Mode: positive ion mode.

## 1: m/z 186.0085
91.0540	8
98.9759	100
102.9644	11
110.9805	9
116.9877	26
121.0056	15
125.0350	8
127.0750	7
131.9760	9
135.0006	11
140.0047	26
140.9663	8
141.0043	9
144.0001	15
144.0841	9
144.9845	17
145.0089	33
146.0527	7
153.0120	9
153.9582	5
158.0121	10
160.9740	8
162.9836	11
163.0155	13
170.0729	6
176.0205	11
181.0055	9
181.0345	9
Likely calcium adduct ion: CaC6H7N2ONa+. A better scan would help confirm this. Elutes at 144 s.

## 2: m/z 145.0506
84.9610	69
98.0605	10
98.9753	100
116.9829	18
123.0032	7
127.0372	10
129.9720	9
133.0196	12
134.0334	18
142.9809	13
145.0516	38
Reads as inorganic or metal-containing ion. A better scan would help confirm this. Elutes at 147 s.

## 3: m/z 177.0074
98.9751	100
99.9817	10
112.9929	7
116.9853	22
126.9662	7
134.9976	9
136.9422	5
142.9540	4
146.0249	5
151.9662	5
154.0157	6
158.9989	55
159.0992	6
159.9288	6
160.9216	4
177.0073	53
Reads as inorganic or metal-containing ion. Elutes at 147 s.

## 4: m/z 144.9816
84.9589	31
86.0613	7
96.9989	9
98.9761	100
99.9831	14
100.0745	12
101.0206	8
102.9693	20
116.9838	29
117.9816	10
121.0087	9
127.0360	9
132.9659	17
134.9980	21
Reads as inorganic or metal-containing ion. Elutes at 148 s.

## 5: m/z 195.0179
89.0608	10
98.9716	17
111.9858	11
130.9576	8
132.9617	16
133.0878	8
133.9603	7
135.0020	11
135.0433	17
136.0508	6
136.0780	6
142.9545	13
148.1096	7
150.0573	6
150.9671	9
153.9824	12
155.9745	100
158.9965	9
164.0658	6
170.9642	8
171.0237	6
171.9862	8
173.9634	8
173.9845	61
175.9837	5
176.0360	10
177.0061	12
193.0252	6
Reads as inorganic or metal-containing ion. Elutes at 155 s.

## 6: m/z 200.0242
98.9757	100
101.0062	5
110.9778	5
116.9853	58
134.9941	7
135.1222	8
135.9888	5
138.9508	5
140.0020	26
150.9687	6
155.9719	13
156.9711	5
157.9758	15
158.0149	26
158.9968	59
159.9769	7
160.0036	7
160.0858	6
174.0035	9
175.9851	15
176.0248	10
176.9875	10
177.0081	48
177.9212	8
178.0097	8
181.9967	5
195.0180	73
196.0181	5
Likely calcium adduct ion: CaC6H10NO4+. Elutes at 156 s.

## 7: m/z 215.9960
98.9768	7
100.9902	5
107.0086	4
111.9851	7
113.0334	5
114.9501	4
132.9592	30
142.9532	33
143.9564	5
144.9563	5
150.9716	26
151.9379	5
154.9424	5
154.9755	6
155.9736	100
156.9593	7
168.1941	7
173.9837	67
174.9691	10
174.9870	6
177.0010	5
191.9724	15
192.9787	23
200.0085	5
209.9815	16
Reads as inorganic or metal-containing ion. Elutes at 161 s.

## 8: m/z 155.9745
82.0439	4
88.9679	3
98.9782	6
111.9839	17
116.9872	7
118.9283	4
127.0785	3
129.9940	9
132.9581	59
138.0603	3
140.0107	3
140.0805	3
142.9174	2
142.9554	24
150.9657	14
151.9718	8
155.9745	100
Reads as inorganic or metal-containing ion. Elutes at 165 s.

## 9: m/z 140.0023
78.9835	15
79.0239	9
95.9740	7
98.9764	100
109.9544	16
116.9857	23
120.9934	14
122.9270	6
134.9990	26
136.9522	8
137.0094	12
Reads as inorganic or metal-containing ion. Elutes at 166 s.

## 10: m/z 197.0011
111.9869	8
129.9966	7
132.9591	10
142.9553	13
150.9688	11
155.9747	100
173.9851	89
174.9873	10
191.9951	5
Reads as inorganic or metal-containing ion. Elutes at 169 s.

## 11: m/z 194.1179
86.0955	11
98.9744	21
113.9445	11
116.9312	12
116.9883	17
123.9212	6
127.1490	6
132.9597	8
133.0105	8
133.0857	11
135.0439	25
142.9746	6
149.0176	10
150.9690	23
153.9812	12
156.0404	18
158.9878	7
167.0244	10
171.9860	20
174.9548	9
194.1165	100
Tentative composition C11H16NO2+. A better scan would help confirm this. Much of the strong signal is not assigned to this ion. Elutes at 172 s.

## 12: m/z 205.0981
98.9757	9
118.0649	7	C8H8N+ (*c1c[nH]c2ccccc12)
119.0702	5
132.0841	7
132.9603	5
140.0030	6
144.0812	4	C10H10N+
146.0608	31
158.9763	8
158.9977	8
159.0925	7
176.9843	11
177.0058	9
183.0234	5
188.0705	100	C11H10NO2+
189.0765	4
205.0967	21	C11H13N2O2+ (precursor)
[M+H]+ of C11H12N2O2, probably Tryptophan, NC(Cc1c[nH]c2ccccc12)C(=O)O. Elutes at 175 s.
Chance of each structure for C11H12N2O2 [M+H]+: Tryptophan, NC(Cc1c[nH]c2ccccc12)C(=O)O 0.80 | not listed 0.20

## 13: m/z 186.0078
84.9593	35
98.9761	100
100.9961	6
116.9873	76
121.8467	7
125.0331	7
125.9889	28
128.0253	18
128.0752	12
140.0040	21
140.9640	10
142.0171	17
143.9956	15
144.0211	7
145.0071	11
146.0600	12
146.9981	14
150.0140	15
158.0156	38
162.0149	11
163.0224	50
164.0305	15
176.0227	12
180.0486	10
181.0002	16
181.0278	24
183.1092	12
Likely calcium adduct ion: CaC6H7N2ONa+. A better scan would help confirm this. Elutes at 181 s.

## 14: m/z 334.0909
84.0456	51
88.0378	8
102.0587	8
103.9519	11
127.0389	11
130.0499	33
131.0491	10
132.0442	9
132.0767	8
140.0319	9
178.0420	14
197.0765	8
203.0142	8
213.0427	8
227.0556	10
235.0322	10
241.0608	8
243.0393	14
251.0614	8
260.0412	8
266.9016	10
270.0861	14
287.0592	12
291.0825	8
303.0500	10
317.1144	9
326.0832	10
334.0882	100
No formula scored well. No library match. Elutes at 184 s.

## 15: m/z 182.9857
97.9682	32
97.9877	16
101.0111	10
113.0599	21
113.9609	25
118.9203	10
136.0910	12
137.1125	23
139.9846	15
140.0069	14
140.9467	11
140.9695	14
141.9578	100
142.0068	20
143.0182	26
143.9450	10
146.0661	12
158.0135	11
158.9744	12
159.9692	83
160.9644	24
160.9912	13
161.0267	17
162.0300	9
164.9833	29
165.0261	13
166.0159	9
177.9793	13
Reads as inorganic or metal-containing ion. A better scan would help confirm this. Elutes at 186 s.

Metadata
Sample origin: Mus musculus
Mass spectrometer: maXis
Health: autism spectrum disorder model
Project: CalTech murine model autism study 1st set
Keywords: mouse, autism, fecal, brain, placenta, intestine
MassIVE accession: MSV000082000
